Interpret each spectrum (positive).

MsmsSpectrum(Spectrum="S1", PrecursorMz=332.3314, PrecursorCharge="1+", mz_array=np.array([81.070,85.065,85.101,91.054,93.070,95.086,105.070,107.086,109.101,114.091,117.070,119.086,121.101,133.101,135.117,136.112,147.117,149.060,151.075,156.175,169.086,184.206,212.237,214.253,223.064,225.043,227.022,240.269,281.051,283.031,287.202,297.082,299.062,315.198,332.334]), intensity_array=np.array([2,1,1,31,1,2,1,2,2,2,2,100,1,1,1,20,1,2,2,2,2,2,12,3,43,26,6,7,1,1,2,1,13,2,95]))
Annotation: Fragments with one fitting formula: 136.112 C9H14N+, 119.086 C9H11+, 91.054 C7H7+. Possible markers: 91.054 (benzyl or tropylium). tR 10.1 min.

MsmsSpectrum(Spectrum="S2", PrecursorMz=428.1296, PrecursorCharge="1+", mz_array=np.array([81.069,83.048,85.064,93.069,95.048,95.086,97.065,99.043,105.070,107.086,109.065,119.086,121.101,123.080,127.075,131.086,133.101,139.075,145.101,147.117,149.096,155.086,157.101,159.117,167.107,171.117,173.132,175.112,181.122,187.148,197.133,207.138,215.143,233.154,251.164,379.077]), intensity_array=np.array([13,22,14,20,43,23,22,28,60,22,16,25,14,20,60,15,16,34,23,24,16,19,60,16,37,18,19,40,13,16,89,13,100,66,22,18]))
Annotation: Ranked ion formulas (unconfirmed): C17H22N3O10+, score 0.74. The first would be C17H21N3O10 as [M+H]+. If C17H22N3O10+: main product ions: 379.077 C16H15N2O9+, 233.154 C15H21O2+, 215.143 C15H19O+, 207.138 C13H19O2+, 197.133 C15H17+, 187.148 C14H19+, 181.122 C11H17O2+, 175.112 C12H15O+, 173.132 C13H17+, 171.117 C13H15+, 167.107 C10H15O2+, 159.117 C12H15+, 157.101 C12H13+, 155.086 C12H11+, 149.096 C10H13O+, 147.117 C11H15+, 145.101 C11H13+, 139.075 C8H11O2+, 133.101 C10H13+, 131.086 C10H11+, 127.075 C7H11O2+, 123.080 C8H11O+, 121.101 C9H13+, 119.086 C9H11+, 109.065 C7H9O+, 107.086 C8H11+, 105.070 C8H9+, 97.065 C6H9O+, 95.086 C7H11+, 83.048 C5H7O+, 81.069 C6H9+. tR 10.1 min.

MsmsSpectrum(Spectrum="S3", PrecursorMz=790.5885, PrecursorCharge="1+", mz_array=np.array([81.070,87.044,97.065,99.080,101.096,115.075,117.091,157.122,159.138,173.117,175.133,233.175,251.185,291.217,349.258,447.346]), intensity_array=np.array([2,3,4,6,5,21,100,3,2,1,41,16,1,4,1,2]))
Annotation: Likely CC(O)COC(C)COC(C)COC(C)COC(C)COC(C)COC(C)COC(C)COC(C)COC(C)COC(C)COC(C)COC(C)CO (C39H80O14, [M+NH4]+). Likely class: Organooxygen compounds. Estimated probability 0.76. tR 10.2 min.
Annotated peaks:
233.175 = C12H25O4+
175.133 = C9H19O3+
117.091 = C6H13O2+
115.075 = C6H11O2+
101.096 = C6H13O+
99.080 = C6H11O+
97.065 = C6H9O+
Structure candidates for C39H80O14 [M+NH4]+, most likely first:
CC(O)COC(C)COC(C)COC(C)COC(C)COC(C)COC(C)COC(C)COC(C)COC(C)COC(C)COC(C)COC(C)CO, p=0.76
other, p=0.24

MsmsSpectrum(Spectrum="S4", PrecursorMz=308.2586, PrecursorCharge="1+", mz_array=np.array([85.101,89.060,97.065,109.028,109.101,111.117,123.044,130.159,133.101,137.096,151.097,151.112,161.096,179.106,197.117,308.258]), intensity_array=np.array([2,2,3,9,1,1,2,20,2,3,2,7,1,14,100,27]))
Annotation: Ion formula probably C19H34NO2+. This scan alone may not settle the call. Some main peaks are unassigned, so the spectrum may be mixed. tR 10.2 min.

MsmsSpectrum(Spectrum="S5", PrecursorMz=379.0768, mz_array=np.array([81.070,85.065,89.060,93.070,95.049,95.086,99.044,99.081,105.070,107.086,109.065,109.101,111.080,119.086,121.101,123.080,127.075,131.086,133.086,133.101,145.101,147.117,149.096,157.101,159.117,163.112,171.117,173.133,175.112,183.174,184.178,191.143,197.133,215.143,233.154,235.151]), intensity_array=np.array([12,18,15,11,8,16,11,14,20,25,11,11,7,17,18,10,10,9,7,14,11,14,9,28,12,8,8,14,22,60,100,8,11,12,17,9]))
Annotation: Fragments with one fitting formula: 173.133 C13H17+, 171.117 C13H15+, 163.112 C11H15O+, 159.117 C12H15+, 157.101 C12H13+, 149.096 C10H13O+, 147.117 C11H15+, 145.101 C11H13+, 133.101 C10H13+, 133.086 C6H13O3+, 131.086 C10H11+, 127.075 C7H11O2+, 123.080 C8H11O+, 121.101 C9H13+, 119.086 C9H11+, 111.080 C7H11O+, 109.101 C8H13+, 109.065 C7H9O+, 107.086 C8H11+, 105.070 C8H9+, 99.081 C6H11O+, 99.044 C5H7O2+, 95.086 C7H11+, 95.049 C6H7O+, 93.070 C7H9+, 89.060 C4H9O2+, 85.065 C5H9O+, 81.070 C6H9+. tR 10.2 min.

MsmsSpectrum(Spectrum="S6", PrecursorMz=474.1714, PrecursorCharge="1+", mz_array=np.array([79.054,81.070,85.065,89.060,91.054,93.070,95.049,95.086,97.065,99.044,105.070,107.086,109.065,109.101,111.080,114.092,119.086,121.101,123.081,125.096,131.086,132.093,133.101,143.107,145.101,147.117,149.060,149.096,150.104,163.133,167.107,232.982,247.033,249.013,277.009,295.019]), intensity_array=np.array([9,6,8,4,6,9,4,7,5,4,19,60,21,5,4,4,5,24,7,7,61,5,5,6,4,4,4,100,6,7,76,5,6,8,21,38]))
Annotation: Fragments with one fitting formula: 167.107 C10H15O2+, 163.133 C8H19O3+, 149.096 C10H13O+, 143.107 C8H15O2+, 133.101 C10H13+, 131.086 C10H11+, 125.096 C8H13O+, 123.081 C8H11O+, 121.101 C9H13+, 109.101 C8H13+, 109.065 C7H9O+, 107.086 C8H11+, 105.070 C8H9+, 97.065 C6H9O+, 95.086 C7H11+, 93.070 C7H9+, 91.054 C7H7+, 85.065 C5H9O+, 81.070 C6H9+, 79.054 C6H7+. tR 10.2 min.

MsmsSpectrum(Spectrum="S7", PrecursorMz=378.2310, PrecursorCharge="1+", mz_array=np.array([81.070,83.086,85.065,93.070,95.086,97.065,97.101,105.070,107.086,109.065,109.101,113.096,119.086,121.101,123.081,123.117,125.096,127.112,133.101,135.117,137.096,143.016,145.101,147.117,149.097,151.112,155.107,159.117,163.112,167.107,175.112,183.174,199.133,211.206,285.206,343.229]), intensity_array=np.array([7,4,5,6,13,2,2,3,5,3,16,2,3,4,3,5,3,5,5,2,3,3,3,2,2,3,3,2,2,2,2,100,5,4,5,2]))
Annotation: Ion formula probably C18H36NO5S+. Estimated probability 0.72. tR 10.3 min.
Annotated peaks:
285.206 = C16H29O4+ (C2H7NOS lost)
211.206 = C14H27O+
199.133 = C11H19O3+
183.174 = C12H23O+
133.101 = C10H13+
127.112 = C8H15O+
123.117 = C9H15+
121.101 = C9H13+
109.101 = C8H13+
107.086 = C8H11+
95.086 = C7H11+
93.070 = C7H9+
85.065 = C5H9O+
81.070 = C6H9+

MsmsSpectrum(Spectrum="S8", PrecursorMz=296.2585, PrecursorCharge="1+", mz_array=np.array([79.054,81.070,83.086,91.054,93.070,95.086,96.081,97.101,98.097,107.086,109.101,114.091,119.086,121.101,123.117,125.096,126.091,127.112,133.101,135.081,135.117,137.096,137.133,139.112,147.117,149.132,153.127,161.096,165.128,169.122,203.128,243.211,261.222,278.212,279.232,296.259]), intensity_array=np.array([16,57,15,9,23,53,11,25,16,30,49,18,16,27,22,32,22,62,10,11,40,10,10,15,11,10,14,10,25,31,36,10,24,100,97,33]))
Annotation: Ion formula probably C18H34NO2+. Estimated probability 0.89. tR 10.3 min.
Annotated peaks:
296.259 = C18H34NO2+ precursor
279.232 = C18H31O2+ (NH3 lost)
261.222 = C18H29O+ (H2O + NH3 lost)
243.211 = C18H27+ (2 H2O + NH3 lost)
169.122 = C10H17O2+
165.128 = C11H17O+
161.096 = C11H13O+
153.127 = C10H17O+
149.132 = C11H17+
147.117 = C11H15+
139.112 = C9H15O+
137.133 = C10H17+
137.096 = C9H13O+
135.117 = C10H15+
135.081 = C9H11O+
133.101 = C10H13+
127.112 = C8H15O+
126.091 = C7H12NO+
125.096 = C8H13O+
123.117 = C9H15+
121.101 = C9H13+
119.086 = C9H11+
114.091 = C6H12NO+
109.101 = C8H13+
107.086 = C8H11+
98.097 = C6H12N+
97.101 = C7H13+
96.081 = C6H10N+
95.086 = C7H11+
93.070 = C7H9+
91.054 = C7H7+
83.086 = C6H11+
81.070 = C6H9+
79.054 = C6H7+

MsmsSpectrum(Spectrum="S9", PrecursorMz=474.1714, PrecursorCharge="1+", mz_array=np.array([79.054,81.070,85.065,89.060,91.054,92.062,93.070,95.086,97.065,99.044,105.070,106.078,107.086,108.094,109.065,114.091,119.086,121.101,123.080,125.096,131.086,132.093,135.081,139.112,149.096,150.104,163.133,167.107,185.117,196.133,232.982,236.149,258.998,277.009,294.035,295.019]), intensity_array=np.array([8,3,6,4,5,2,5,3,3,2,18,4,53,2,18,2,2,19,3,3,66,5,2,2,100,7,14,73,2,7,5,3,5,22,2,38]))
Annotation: Fragments with one fitting formula: 167.107 C10H15O2+, 163.133 C8H19O3+, 149.096 C10H13O+, 131.086 C10H11+, 121.101 C9H13+, 109.065 C7H9O+, 107.086 C8H11+, 105.070 C8H9+, 93.070 C7H9+, 91.054 C7H7+, 85.065 C5H9O+, 79.054 C6H7+. tR 10.4 min.

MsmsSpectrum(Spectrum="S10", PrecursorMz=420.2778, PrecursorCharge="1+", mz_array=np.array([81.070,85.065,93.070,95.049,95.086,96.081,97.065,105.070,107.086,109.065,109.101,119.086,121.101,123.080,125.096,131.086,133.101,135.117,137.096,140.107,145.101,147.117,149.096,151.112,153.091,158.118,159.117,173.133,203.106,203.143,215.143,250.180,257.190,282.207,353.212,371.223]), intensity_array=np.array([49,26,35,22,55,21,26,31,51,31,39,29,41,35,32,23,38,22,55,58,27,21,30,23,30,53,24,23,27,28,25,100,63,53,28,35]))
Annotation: C21H42NO5S+; most likely C21H41NO5S as [M+H]+. No structure assigned. This scan alone may not settle the call. Estimated probability 0.85. tR 10.5 min.
Annotated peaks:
282.207 = C16H28NO3+
257.190 = C18H25O+
215.143 = C15H19O+
203.143 = C14H19O+
203.106 = C13H15O2+
173.133 = C13H17+
159.117 = C12H15+
158.118 = C8H16NO2+
153.091 = C9H13O2+
151.112 = C10H15O+
149.096 = C10H13O+
147.117 = C11H15+
145.101 = C11H13+
140.107 = C8H14NO+
137.096 = C9H13O+
135.117 = C10H15+
133.101 = C10H13+
131.086 = C10H11+
125.096 = C8H13O+
123.080 = C8H11O+
121.101 = C9H13+
119.086 = C9H11+
109.101 = C8H13+
109.065 = C7H9O+
107.086 = C8H11+
105.070 = C8H9+
97.065 = C6H9O+
96.081 = C6H10N+
95.086 = C7H11+
95.049 = C6H7O+
93.070 = C7H9+
85.065 = C5H9O+
81.070 = C6H9+
Structure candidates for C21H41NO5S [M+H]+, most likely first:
CCCCCCCCC=CCCCCCCCC(=O)NCC(O)CS(=O)(=O)O (in silico), p=0.11
other, p=0.89

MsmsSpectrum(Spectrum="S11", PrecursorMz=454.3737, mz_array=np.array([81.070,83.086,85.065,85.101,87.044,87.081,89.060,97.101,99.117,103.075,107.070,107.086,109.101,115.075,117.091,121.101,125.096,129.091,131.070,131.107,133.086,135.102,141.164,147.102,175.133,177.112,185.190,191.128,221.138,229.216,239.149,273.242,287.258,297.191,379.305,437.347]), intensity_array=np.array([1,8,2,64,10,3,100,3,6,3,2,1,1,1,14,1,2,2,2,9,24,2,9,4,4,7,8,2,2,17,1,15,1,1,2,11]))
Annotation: [M+NH4]+ of C23H48O7; a weak lead is CCCCCCCCCCCOCCOCCOCCOCCOCCOCCO or something close to it. Estimated probability 0.51. tR 10.6 min.
Annotated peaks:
437.347 = C23H49O7+ (NH3 lost)
229.216 = C14H29O2+
185.190 = C12H25O+
177.112 = C8H17O4+
175.133 = C9H19O3+
141.164 = C10H21+
133.086 = C6H13O3+
131.107 = C7H15O2+
117.091 = C6H13O2+
99.117 = C7H15+
89.060 = C4H9O2+
87.044 = C4H7O2+
85.101 = C6H13+
83.086 = C6H11+

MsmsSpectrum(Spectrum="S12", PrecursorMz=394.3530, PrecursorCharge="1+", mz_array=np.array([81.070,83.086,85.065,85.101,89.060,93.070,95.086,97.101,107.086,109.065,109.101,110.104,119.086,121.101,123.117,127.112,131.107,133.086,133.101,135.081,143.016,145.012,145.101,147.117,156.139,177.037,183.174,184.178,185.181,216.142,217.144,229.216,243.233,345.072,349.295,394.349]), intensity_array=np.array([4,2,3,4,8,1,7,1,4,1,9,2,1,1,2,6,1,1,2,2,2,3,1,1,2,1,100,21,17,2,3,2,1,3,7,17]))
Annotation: C21H48NO5+; most likely C21H44O5 as [M+NH4]+. No structure assigned. This scan alone may not settle the call. Estimated probability 0.85. tR 10.7 min.
Annotated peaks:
394.349 = C21H48NO5+ precursor
349.295 = C19H41O5+ (C2H7N lost)
183.174 = C12H23O+
127.112 = C8H15O+
109.101 = C8H13+
107.086 = C8H11+
95.086 = C7H11+
85.101 = C6H13+
81.070 = C6H9+

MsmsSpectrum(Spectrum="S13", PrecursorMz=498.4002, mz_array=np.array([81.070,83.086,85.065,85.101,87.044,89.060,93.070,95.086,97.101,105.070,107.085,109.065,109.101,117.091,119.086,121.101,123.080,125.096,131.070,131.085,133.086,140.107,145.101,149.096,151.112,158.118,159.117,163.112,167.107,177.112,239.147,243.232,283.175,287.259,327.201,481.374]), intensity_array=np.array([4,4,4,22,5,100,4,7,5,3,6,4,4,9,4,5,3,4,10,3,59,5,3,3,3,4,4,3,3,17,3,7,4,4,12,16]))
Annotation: [M+NH4]+ of C25H52O8; a weak lead is CCCCCCCCCCCOCCOCCOCCOCCOCCOCCOCCO or something close to it. Likely class: Organooxygen compounds. Estimated probability 0.50. tR 10.7 min.
Annotated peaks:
481.374 = C25H53O8+ (NH3 lost)
327.201 = C14H31O8+
243.232 = C15H31O2+
177.112 = C8H17O4+
158.118 = C8H16NO2+
133.086 = C6H13O3+
131.070 = C6H11O3+
121.101 = C9H13+
117.091 = C6H13O2+
109.065 = C7H9O+
107.085 = C8H11+
97.101 = C7H13+
95.086 = C7H11+
93.070 = C7H9+
89.060 = C4H9O2+
87.044 = C4H7O2+
85.101 = C6H13+
85.065 = C5H9O+
81.070 = C6H9+
Structure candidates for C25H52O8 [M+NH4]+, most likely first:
CCCCCCCCCCCOCCOCCOCCOCCOCCOCCOCCO, p=0.37
other, p=0.63

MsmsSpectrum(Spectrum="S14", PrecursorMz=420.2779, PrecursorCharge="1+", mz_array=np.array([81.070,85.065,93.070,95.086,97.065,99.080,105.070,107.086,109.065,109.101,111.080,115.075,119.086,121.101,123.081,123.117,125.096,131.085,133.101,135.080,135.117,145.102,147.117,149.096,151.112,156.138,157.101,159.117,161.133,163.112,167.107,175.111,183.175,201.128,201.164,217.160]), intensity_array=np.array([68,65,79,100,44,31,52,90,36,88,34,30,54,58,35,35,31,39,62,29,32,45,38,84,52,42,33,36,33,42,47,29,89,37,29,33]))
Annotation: C21H42NO5S+; most likely C21H41NO5S as [M+H]+. No structure assigned. Likely class: Fatty Acyls. This scan alone may not settle the call. Estimated probability 0.89. tR 10.7 min.
Annotated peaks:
217.160 = C15H21O+
201.164 = C15H21+
201.128 = C14H17O+
183.175 = C12H23O+
175.111 = C12H15O+
167.107 = C10H15O2+
163.112 = C11H15O+
161.133 = C12H17+
159.117 = C12H15+
157.101 = C12H13+
156.138 = C9H18NO+
151.112 = C10H15O+
149.096 = C10H13O+
147.117 = C11H15+
145.102 = C11H13+
135.117 = C10H15+
135.080 = C9H11O+
133.101 = C10H13+
131.085 = C10H11+
125.096 = C8H13O+
123.117 = C9H15+
123.081 = C8H11O+
121.101 = C9H13+
119.086 = C9H11+
115.075 = C6H11O2+
111.080 = C7H11O+
109.101 = C8H13+
109.065 = C7H9O+
107.086 = C8H11+
105.070 = C8H9+
99.080 = C6H11O+
97.065 = C6H9O+
95.086 = C7H11+
93.070 = C7H9+
85.065 = C5H9O+
81.070 = C6H9+
Structure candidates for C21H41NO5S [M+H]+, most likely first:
CCCCCCCCC=CCCCCCCCC(=O)NCC(O)CS(=O)(=O)O (in silico), p=0.11
other, p=0.89

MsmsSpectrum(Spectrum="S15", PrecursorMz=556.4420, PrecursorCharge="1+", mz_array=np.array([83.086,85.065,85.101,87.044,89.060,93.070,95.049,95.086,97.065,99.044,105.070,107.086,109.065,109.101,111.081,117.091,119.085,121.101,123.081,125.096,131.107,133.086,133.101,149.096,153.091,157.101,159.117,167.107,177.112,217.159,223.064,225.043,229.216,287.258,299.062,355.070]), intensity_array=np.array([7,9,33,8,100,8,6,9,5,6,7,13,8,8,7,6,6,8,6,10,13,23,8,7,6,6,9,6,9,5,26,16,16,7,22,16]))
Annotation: C28H62NO9+; most likely C28H58O9 as [M+NH4]+. No structure assigned. Estimated probability 0.90. tR 10.8 min.
Annotated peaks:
287.258 = C17H35O3+
229.216 = C14H29O2+
217.159 = C15H21O+
177.112 = C8H17O4+
167.107 = C10H15O2+
159.117 = C12H15+
157.101 = C12H13+
153.091 = C9H13O2+
149.096 = C10H13O+
133.101 = C10H13+
133.086 = C6H13O3+
131.107 = C7H15O2+
125.096 = C8H13O+
123.081 = C8H11O+
121.101 = C9H13+
119.085 = C9H11+
117.091 = C6H13O2+
111.081 = C7H11O+
109.101 = C8H13+
109.065 = C7H9O+
107.086 = C8H11+
105.070 = C8H9+
99.044 = C5H7O2+
97.065 = C6H9O+
95.086 = C7H11+
95.049 = C6H7O+
93.070 = C7H9+
89.060 = C4H9O2+
87.044 = C4H7O2+
85.101 = C6H13+
85.065 = C5H9O+
83.086 = C6H11+
Structure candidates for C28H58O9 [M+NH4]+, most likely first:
Octaethylene glycol monododecyl ether, CCCCCCCCCCCCOCCOCCOCCOCCOCCOCCOCCOCCO, p=0.50
other, p=0.50

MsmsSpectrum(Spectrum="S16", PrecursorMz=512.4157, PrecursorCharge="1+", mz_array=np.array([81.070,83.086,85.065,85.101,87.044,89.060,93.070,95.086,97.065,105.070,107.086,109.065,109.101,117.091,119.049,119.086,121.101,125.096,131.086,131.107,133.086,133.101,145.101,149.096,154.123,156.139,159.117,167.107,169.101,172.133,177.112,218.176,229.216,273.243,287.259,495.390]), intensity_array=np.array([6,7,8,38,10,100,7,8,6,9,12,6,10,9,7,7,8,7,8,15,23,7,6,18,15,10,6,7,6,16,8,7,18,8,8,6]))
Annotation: Ion formula probably C26H58NO8+. This scan alone may not settle the call. Estimated probability 0.72. tR 10.8 min.
Annotated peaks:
495.390 = C26H55O8+ (NH3 lost)
273.243 = C16H33O3+
229.216 = C14H29O2+
218.176 = C11H24NO3+
177.112 = C8H17O4+
172.133 = C9H18NO2+
169.101 = C13H13+
167.107 = C10H15O2+
159.117 = C12H15+
156.139 = C9H18NO+
154.123 = C9H16NO+
149.096 = C10H13O+
145.101 = C11H13+
133.101 = C10H13+
133.086 = C6H13O3+
131.107 = C7H15O2+
131.086 = C10H11+
125.096 = C8H13O+
121.101 = C9H13+
119.086 = C9H11+
119.049 = C8H7O+
117.091 = C6H13O2+
109.101 = C8H13+
109.065 = C7H9O+
107.086 = C8H11+
105.070 = C8H9+
97.065 = C6H9O+
95.086 = C7H11+
93.070 = C7H9+
89.060 = C4H9O2+
87.044 = C4H7O2+
85.101 = C6H13+
85.065 = C5H9O+
83.086 = C6H11+
81.070 = C6H9+
Structure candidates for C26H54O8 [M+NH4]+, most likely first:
Dodecylheptaglycol, CCCCCCCCCCCCOCCOCCOCCOCCOCCOCCOCCO, p=0.24
other, p=0.76

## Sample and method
Source given for the study: environmental samples
Acquired on: Q Exactive
Study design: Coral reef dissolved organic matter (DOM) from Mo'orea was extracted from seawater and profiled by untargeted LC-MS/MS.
Setting: coral reef, Mo'orea
Method: Q Exactive LC-MS/MS, PPL extract
Material: seawater DOM (PPL extract)
Project: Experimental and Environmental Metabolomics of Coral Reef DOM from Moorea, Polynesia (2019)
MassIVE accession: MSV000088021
